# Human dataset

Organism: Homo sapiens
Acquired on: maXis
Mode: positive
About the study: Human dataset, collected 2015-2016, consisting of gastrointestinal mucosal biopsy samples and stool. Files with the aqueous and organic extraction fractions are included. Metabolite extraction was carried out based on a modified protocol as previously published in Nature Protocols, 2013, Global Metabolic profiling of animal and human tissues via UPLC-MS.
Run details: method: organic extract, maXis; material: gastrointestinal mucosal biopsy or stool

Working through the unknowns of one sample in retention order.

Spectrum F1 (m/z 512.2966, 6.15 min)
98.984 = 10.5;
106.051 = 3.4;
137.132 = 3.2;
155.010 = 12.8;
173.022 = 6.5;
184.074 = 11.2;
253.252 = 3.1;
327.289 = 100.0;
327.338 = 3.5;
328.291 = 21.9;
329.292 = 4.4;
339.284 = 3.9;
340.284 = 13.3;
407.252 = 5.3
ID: Tentatively the lipid LPS 17:0 (C23H46NO9P, [M+H]+). (p = 0.58).
Assigned peaks: m/z 98.984 H4O4P+ | m/z 155.010 C3H8O5P+ | m/z 327.289 C20H39O3+ | m/z 340.284 C20H38NO3+

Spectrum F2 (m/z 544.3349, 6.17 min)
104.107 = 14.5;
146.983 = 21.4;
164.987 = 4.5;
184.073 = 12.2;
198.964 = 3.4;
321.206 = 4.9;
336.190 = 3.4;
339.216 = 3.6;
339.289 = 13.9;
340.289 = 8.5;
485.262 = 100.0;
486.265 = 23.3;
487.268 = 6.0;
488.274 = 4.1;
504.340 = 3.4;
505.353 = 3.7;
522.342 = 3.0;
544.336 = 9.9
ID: Ion C26H52NNaO7P+, likely [M+Na]+ of C26H52NO7P; structure open. (p = 0.94).
Assigned peaks: m/z 104.107 C5H14NO+ | m/z 485.262 C23H43NaO7P+ (C3H9N lost) | m/z 488.274 C22H44NNaO7P+ (C4H8 lost) | m/z 544.336 precursor

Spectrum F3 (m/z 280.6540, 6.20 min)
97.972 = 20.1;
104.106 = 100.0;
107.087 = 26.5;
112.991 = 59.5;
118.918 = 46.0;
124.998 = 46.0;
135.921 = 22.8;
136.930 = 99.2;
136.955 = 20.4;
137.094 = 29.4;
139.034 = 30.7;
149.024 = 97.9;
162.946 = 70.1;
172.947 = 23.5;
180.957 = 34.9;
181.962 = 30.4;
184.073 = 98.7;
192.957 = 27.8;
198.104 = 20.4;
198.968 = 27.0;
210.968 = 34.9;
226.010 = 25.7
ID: Reads as inorganic or metal-containing ion. This scan alone may not settle the call. (p = 0.78)

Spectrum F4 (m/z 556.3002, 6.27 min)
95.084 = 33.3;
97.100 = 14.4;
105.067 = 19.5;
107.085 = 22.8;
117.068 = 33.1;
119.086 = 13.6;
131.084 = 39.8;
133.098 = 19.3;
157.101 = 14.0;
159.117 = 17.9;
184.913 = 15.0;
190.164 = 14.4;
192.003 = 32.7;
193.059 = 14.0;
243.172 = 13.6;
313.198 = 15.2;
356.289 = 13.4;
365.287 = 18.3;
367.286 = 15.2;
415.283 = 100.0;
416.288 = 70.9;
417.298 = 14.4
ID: Tentative composition C28H47NO8P+. (p = 0.58).
Assigned peaks: m/z 95.084 C7H11+ | m/z 97.100 C7H13+ | m/z 107.085 C8H11+ | m/z 119.086 C9H11+ | m/z 157.101 C12H13+ | m/z 159.117 C12H15+ | m/z 243.172 C17H23O+ | m/z 313.198 C17H29O5+ | m/z 415.283 C26H39O4+ | m/z 417.298 C26H41O4+

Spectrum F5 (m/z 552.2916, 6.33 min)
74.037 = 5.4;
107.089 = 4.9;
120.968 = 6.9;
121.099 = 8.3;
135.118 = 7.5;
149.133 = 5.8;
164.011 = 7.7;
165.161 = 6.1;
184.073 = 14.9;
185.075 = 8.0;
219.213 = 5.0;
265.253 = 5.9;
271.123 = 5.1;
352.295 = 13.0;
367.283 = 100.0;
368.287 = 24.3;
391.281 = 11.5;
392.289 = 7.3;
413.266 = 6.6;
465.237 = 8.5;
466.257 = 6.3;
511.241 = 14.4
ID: Probably PS 19:1, C25H46NO10P, as [M+H]+. (p = 0.74).
Assigned peaks: m/z 120.968 C2H2O4P+ | m/z 135.118 C10H15+ | m/z 149.133 C11H17+ | m/z 164.011 C4H7NO4P+ | m/z 265.253 C18H33O+ | m/z 352.295 C18H43NO3P+ | m/z 367.283 C22H39O4+ | m/z 391.281 C24H39O4+ | m/z 392.289 C20H43NO4P+ | m/z 413.266 C19H42O7P+ | m/z 466.257 C21H41NO8P+ (C4H6O2 lost)

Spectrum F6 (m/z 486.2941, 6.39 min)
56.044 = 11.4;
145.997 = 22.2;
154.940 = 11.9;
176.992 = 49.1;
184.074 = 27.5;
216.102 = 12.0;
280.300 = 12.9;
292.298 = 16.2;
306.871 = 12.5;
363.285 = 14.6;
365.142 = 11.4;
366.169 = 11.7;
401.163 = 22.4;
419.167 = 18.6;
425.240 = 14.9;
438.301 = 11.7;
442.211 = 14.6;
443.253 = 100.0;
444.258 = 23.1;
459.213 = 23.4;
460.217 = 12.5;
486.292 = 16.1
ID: Tentative composition C23H46NNaO6P+. (p = 0.63).
Assigned peaks: m/z 145.997 C2H6NNaO3P+ | m/z 176.992 C3H7NaO5P+ | m/z 216.102 C13H14NO2+ | m/z 280.300 C19H38N+ | m/z 363.285 C21H40NaO3+ | m/z 425.240 C21H39NaO5P+ (C2H7NO lost) | m/z 438.301 C21H45NO6P+ (C2HNa lost) | m/z 443.253 C21H41NaO6P+ (C2H5N lost) | m/z 486.292 precursor

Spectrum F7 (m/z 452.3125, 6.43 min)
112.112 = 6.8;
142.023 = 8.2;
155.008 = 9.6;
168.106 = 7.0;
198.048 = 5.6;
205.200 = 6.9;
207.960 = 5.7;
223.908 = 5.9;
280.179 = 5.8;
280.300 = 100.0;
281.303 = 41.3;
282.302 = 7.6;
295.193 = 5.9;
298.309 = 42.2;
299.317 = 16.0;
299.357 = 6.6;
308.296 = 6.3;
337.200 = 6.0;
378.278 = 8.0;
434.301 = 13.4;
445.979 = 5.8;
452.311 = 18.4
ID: Tentative composition C22H47NO6P+. (p = 0.79).
Assigned peaks: m/z 112.112 C7H14N+ | m/z 280.300 C19H38N+ | m/z 298.309 C19H40NO+ | m/z 308.296 C20H38NO+ | m/z 378.278 C19H41NO4P+ (C3H6O2 lost) | m/z 434.301 C22H45NO5P+ (H2O lost) | m/z 452.311 precursor

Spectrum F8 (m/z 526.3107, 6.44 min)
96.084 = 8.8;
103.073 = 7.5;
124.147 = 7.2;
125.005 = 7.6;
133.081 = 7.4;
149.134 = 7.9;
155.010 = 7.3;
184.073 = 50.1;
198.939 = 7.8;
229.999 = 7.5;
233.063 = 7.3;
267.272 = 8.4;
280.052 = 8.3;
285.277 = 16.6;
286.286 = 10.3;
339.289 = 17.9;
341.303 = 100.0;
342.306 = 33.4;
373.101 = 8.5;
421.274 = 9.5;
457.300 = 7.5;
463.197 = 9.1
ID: Probably LPS 18:0, C24H48NO9P, as [M+H]+. (p = 0.74).
Assigned peaks: m/z 149.134 C11H17+ | m/z 155.010 C3H8O5P+ | m/z 285.277 C18H37O2+ | m/z 339.289 C21H39O3+ | m/z 341.303 C21H41O3+ | m/z 421.274 C21H42O6P+

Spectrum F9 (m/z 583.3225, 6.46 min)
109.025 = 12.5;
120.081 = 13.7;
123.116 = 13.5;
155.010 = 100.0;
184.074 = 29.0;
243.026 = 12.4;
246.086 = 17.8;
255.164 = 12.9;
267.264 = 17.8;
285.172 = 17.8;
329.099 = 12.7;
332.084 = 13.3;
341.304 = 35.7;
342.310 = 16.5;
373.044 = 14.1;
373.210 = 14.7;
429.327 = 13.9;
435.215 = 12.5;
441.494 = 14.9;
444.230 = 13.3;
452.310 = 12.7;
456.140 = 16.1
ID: Low-mass fragments fit 123.116 C9H15+, 120.081 C8H10N+.

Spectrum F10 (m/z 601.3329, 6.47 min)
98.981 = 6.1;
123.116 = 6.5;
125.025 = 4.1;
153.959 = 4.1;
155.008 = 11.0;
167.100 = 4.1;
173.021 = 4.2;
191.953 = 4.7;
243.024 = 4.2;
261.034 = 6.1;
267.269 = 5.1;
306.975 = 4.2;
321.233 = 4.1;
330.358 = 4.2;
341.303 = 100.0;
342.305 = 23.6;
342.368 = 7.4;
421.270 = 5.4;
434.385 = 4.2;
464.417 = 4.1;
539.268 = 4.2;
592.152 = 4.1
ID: Probably LPI 18:0, C27H53O12P, as [M+H]+. (p = 0.74).
Assigned peaks: m/z 123.116 C9H15+ | m/z 173.021 C3H10O6P+ | m/z 267.269 C18H35O+ | m/z 341.303 C21H41O3+ | m/z 421.270 C21H42O6P+

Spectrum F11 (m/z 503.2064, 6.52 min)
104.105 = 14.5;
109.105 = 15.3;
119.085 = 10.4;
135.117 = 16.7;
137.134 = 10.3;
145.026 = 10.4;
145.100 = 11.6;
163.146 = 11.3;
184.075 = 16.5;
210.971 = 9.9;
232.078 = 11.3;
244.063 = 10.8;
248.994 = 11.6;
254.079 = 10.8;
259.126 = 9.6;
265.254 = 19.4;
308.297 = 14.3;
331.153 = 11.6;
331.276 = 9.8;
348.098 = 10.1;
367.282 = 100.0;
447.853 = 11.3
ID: Low-mass fragments fit 135.117 C10H15+, 119.085 C9H11+.

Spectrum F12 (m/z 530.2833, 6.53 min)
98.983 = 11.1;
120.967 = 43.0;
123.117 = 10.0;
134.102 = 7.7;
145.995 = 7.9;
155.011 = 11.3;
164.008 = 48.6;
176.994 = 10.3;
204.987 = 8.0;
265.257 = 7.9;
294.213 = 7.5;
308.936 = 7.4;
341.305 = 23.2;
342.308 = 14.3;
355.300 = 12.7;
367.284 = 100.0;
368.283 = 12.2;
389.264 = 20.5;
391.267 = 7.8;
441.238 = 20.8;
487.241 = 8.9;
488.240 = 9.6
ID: Tentative composition C24H46NNaO8P+. Likely class: Glycerophospholipids. (p = 0.80).
Assigned peaks: m/z 123.117 C9H15+ | m/z 164.008 C2H8NNaO4P+ | m/z 204.987 C4H7NaO6P+ | m/z 341.305 C21H41O3+ | m/z 389.264 C22H38NaO4+ | m/z 487.241 C22H41NaO8P+ (C2H5N lost) | m/z 488.240 C21H40NNaO8P+ (C3H6 lost)

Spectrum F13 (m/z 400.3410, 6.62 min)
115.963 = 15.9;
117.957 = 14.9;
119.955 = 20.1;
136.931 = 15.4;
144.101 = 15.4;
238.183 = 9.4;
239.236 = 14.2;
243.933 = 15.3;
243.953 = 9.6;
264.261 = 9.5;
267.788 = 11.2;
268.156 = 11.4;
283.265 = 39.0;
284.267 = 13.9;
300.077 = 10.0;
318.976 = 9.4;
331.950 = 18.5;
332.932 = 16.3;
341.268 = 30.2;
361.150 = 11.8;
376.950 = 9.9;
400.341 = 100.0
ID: Ion formula C23H46NO4+; adduct and structure open.

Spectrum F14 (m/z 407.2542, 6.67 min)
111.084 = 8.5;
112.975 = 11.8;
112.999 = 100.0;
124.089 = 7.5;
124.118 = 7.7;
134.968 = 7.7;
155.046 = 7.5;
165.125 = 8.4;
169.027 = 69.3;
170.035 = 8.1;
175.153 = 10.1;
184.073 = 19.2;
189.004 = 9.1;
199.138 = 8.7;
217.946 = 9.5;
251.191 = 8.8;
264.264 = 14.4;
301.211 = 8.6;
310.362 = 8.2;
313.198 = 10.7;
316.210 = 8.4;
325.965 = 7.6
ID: Ion C20H40O6P+, likely [M+H]+ of C20H39O6P; structure open. This scan alone may not settle the call. (p = 0.76).
Assigned peaks: m/z 112.999 CH6O4P+ | m/z 155.046 C4H12O4P+ | m/z 169.027 C4H10O5P+
Possible structures (probability): CCCCCCCCCCCCCCCC(=O)OCC1COP(=O)(OC)O1 as [M+H]+ (in silico) (0.11) | CCCCCCCCCCCCCCCC(=O)OCC(O)COP(=O)(O)OC as [M+H-H2O]+ (0.06) | something else (0.83)

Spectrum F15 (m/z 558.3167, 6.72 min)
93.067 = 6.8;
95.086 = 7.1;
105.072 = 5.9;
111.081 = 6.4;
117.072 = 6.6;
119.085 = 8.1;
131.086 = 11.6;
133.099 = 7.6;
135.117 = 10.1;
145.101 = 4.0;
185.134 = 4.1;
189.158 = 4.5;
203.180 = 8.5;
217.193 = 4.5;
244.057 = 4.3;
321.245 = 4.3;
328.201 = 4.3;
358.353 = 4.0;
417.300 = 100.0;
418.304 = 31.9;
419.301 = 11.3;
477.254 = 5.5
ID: Tentative composition C28H49NO8P+. (p = 0.87).
Assigned peaks: m/z 95.086 C7H11+ | m/z 111.081 C7H11O+ | m/z 119.085 C9H11+ | m/z 131.086 C10H11+ | m/z 135.117 C10H15+ | m/z 145.101 C11H13+ | m/z 203.180 C15H23+ | m/z 244.057 C6H15NO7P+ | m/z 328.201 C17H31NO3P+ | m/z 417.300 C26H41O4+

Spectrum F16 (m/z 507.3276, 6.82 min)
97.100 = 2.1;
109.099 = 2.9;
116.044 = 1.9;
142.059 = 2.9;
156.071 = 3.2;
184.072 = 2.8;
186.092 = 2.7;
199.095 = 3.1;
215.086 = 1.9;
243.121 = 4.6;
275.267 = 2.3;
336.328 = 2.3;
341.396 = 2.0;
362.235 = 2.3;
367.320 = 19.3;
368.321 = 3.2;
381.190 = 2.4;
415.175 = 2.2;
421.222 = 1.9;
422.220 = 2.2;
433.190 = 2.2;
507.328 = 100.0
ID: Tentative composition C27H48NaO7+. This ion alone may not settle the call. (p = 0.66).
Assigned peaks: m/z 97.100 C7H13+ | m/z 381.190 C18H30NaO7+ | m/z 421.222 C21H34NaO7+ (C6H14 lost) | m/z 507.328 precursor

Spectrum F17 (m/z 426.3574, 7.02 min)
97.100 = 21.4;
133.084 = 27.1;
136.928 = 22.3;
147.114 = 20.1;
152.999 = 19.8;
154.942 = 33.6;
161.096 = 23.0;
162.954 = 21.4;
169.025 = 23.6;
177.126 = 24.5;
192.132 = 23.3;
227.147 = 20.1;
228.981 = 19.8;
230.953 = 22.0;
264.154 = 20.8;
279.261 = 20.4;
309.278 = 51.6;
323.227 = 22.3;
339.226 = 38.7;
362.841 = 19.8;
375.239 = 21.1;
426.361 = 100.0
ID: Tentative composition C25H48NO4+. This scan alone may not settle the call. Much of the strong signal is not assigned to this ion.

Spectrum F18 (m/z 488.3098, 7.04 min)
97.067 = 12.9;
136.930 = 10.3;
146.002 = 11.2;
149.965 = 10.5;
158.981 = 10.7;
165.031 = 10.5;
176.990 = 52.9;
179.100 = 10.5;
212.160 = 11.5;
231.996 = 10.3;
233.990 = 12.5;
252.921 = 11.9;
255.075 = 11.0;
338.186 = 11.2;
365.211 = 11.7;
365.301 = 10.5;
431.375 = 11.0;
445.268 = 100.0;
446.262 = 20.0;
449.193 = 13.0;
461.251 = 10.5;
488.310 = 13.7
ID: Tentatively the lipid LPE O-18:1 (C23H48NO6P, [M+Na]+).

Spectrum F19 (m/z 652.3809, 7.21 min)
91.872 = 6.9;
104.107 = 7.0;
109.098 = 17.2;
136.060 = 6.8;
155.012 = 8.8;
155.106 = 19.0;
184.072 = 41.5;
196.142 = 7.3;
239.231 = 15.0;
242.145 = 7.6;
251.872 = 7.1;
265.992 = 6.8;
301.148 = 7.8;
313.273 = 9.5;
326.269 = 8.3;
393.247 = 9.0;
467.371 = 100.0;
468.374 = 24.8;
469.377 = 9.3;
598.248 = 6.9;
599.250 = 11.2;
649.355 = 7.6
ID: Probably PS 25:1;O, C31H58NO11P, as [M+H]+. (p = 0.85).
Assigned peaks: m/z 104.107 C5H14NO+ | m/z 136.060 C4H10NO4+ | m/z 155.106 C9H15O2+ | m/z 313.273 C19H37O3+ | m/z 326.269 C19H36NO3+ | m/z 393.247 C19H37O8+ | m/z 467.371 C28H51O5+

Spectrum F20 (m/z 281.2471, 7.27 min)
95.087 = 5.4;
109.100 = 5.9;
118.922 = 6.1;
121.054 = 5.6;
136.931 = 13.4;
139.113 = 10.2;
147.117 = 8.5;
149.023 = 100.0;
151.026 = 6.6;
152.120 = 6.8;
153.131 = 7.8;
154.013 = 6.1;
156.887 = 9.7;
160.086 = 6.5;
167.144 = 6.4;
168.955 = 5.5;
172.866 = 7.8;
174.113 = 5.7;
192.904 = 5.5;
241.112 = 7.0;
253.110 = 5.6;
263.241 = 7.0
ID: Tentative composition C18H33O2+. Much of the strong signal is not assigned to this ion.

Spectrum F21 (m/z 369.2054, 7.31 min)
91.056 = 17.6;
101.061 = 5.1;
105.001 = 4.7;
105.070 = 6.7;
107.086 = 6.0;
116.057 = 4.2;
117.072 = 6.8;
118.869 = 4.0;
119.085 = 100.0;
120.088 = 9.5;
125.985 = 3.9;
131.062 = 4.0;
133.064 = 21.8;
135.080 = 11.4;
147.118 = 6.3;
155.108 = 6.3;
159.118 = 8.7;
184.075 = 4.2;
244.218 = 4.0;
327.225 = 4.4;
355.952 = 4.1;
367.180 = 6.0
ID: Ion formula C23H29O4+; adduct and structure open. This scan alone may not settle the call. (p = 0.91).
Assigned peaks: m/z 105.070 C8H9+ | m/z 107.086 C8H11+ | m/z 119.085 C9H11+ | m/z 133.064 C9H9O+ | m/z 135.080 C9H11O+ | m/z 159.118 C12H15+

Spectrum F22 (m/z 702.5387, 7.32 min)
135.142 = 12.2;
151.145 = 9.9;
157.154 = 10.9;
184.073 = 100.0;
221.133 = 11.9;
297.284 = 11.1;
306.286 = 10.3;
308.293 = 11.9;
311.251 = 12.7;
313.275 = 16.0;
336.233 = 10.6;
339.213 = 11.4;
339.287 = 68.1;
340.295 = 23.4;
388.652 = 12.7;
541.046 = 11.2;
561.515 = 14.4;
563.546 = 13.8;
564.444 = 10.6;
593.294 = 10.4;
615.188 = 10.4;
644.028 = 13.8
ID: Tentative composition C39H77NO7P+. (p = 0.74).
Assigned peaks: m/z 221.133 C17H17+ | m/z 308.293 C20H38NO+ | m/z 313.275 C19H37O3+ | m/z 336.233 C23H30NO+ | m/z 339.287 C21H39O3+
